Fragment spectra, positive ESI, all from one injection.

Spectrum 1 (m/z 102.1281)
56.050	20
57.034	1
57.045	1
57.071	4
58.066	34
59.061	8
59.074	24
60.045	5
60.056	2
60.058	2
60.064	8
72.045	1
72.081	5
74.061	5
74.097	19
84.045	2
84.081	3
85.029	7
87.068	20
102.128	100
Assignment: Neutral losses: C2H4 to 74.097, C2H7N to 57.071. Fragment formulas: 74.097 C4H12N+, 72.081 C4H10N+, 58.066 C3H8N+, 57.071 C4H9+. [M+H]+ of C6H15N; best candidate, uncertain: Triethylamine, CCN(CC)CC. RT 629 s.
Chance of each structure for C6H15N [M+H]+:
Triethylamine, CCN(CC)CC (56%)
N,N-dimethylbutylamine, CCCCN(C)C (4%)
hexylamine, CCCCCCN (3%)
not listed (37%)

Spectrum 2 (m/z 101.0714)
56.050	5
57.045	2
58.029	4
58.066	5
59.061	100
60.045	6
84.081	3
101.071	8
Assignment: Neutral losses: C2H2O to 59.061. Main product ions: 60.045 C2H6NO+, 59.061 C2H7N2+, 56.050 C3H6N+. C4H9N2O+; most likely C4H8N2O as [M+H]+. No structure assigned. RT 630 s.

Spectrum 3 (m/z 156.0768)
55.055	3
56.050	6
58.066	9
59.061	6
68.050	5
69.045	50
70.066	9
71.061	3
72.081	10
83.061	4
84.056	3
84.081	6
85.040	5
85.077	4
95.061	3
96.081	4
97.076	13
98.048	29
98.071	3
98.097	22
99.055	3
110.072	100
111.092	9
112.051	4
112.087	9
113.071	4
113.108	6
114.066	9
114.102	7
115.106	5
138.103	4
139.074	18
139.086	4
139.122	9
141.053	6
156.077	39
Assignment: Neutral losses: CH2O2 to 110.072. C6H10N3O2+; most likely C6H9N3O2 as [M+H]+. No structure assigned. RT 631 s.
Chance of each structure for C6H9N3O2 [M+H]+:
histidine, NC(Cc1c[nH]cn1)C(=O)O (43%)
not listed (57%)

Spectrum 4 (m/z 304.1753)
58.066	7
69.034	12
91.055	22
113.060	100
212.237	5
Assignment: Main product ions: 113.060 C6H9O2+, 91.055 C7H7+, 69.034 C4H5O+. [M+NH4]+ of C14H22O6, probably C=C(C)C(=O)OCCOCCOCCOC(=O)C(=C)C. RT 633 s.
Chance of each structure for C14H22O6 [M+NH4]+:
C=C(C)C(=O)OCCOCCOCCOC(=O)C(=C)C (75%)
not listed (25%)

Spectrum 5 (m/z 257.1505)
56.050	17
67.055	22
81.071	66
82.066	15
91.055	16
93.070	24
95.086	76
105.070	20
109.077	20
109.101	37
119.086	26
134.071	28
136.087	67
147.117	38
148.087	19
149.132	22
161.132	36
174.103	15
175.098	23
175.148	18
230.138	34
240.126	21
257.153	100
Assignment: Neutral losses: NH3 to 240.126. Ion formula probably C13H17N6+. A better scan would help confirm this. RT 633 s.
Chance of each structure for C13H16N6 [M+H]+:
Cc1nc(N)c2c(C)c(C)n(-c3cnn(C)c3)c2n1 (8%)
CC1(C)N=C(N)N=C(N)N1c1ccc(CC#N)cc1 (5%)
4-piperidin-1-yl-6-pyridin-3-yl-1,3,5-triazin-2-amine, Nc1nc(-c2cccnc2)nc(N2CCCCC2)n1 (3%)
Cc1nc(N)c2c(C)c(C)n(-c3ccn(C)n3)c2n1 (3%)
not listed (81%)

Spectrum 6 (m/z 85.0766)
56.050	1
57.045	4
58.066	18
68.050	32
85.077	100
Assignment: Neutral losses: NH3 to 68.050, HCN to 58.066, C2H4 to 57.045. Low-mass fragments fit 68.050 C4H6N+, 58.066 C3H8N+, 57.045 C2H5N2+. No formula scored well. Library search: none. RT 635 s.

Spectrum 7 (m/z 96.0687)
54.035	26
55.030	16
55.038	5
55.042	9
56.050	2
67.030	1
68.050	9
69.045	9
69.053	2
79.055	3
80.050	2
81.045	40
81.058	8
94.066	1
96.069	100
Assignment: Low-mass fragments fit 81.045 C4H5N2+, 80.050 C5H6N+, 69.045 C3H5N2+, 68.050 C4H6N+, 56.050 C3H6N+, 55.030 C2H3N2+, 54.035 C3H4N+. No formula scored well. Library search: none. RT 635 s.

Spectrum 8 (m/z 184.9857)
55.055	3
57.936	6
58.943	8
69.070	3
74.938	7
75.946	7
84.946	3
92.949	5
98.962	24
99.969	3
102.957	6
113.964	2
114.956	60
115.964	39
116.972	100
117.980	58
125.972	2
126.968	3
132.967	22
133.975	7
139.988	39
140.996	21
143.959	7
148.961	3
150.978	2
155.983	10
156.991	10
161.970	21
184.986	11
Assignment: Likely inorganic or metal-containing ion. RT 636 s.

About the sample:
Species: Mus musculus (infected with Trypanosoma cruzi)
Mass spectrometer: Q Exactive
Study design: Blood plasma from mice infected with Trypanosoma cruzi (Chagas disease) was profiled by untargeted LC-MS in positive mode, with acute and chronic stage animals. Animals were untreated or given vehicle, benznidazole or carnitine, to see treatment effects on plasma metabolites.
Treatment: vehicle
Material: blood plasma
Extract: methanol (100%)
Latitude and longitude as deposited: 35.19 N, 97.44 W
Method: polar C18, positive mode, Q Exactive
Health: acute Chagas disease
Study: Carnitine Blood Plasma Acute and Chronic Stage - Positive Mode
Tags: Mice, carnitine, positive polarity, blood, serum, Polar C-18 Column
